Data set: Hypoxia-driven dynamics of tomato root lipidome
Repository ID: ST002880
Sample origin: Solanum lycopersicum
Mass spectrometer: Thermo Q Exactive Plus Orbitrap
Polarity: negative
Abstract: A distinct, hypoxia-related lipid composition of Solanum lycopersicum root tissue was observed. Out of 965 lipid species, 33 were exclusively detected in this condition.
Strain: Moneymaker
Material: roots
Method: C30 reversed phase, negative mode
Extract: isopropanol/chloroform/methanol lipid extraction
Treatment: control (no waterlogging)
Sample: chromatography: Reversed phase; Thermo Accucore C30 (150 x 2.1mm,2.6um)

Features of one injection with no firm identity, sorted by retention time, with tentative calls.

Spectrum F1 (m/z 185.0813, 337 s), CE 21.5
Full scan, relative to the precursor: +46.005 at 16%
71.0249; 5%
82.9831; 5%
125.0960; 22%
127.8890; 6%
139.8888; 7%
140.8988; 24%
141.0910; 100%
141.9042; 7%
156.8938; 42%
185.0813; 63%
Losses from the precursor: CO2 to 141.0910. Formula: undetermined. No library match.

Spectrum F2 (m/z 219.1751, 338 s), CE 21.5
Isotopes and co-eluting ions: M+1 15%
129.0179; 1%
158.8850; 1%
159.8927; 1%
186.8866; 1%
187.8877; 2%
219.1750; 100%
Likely inorganic or metal-containing ion. A better scan would help confirm this.

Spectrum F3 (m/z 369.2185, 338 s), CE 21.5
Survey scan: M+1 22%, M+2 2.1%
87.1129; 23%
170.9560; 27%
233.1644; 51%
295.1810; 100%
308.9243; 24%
Best ion formula, uncertain: C22H29N2O3-. A better scan would help confirm this.

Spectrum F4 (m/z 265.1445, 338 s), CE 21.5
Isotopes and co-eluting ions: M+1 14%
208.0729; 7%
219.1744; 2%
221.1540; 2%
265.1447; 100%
Losses from the precursor: CO2 to 221.1540. Best ion formula, uncertain: C15H21O4-. A better scan would help confirm this.

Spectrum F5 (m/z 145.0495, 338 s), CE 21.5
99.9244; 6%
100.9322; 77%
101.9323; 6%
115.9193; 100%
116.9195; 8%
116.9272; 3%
Likely inorganic or metal-containing ion. The spectrum may be mixed.

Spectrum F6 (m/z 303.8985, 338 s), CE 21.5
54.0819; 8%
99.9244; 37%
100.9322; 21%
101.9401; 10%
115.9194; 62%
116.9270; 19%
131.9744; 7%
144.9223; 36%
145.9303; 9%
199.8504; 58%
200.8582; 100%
Likely inorganic or metal-containing ion.

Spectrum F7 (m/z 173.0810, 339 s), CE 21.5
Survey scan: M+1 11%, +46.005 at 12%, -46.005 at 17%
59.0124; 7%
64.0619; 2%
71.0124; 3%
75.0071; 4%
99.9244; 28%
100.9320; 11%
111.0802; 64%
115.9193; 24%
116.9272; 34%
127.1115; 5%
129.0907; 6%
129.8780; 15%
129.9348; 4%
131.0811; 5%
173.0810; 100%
Likely inorganic or metal-containing ion. A better scan would help confirm this.

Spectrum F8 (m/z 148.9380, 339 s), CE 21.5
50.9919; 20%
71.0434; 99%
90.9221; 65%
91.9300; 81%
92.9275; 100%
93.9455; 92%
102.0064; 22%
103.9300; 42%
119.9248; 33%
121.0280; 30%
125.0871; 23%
Likely inorganic or metal-containing ion. The spectrum may be mixed.

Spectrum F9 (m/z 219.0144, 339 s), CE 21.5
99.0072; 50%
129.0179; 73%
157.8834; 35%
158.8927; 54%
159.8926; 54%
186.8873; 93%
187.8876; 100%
Likely inorganic or metal-containing ion. The spectrum may be mixed.

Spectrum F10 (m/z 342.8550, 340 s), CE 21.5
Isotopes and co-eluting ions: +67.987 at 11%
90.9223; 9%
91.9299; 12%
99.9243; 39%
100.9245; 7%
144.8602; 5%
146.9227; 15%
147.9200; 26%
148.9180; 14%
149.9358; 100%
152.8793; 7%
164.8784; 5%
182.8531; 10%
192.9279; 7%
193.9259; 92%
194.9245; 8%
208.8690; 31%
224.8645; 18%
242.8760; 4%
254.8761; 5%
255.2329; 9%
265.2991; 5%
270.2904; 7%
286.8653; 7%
Likely inorganic or metal-containing ion.

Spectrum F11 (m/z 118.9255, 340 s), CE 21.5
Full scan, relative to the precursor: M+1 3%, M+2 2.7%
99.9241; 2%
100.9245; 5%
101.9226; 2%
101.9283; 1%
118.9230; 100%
Likely inorganic or metal-containing ion.

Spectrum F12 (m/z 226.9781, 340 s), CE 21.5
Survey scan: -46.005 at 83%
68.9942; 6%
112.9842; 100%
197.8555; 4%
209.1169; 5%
Likely inorganic or metal-containing ion. A better scan would help confirm this.

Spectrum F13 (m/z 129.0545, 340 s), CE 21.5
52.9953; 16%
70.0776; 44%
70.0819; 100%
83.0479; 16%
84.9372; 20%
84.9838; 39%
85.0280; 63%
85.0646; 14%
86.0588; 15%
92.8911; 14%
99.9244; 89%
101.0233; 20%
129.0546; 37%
Formula: undetermined. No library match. The spectrum may be mixed.

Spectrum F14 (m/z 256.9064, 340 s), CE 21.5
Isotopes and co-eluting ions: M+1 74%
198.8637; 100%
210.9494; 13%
Likely inorganic or metal-containing ion. A better scan would help confirm this.

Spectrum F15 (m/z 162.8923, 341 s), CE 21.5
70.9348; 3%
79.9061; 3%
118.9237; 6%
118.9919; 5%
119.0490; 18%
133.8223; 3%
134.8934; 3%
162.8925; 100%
Likely inorganic or metal-containing ion. A better scan would help confirm this. The spectrum may be mixed.
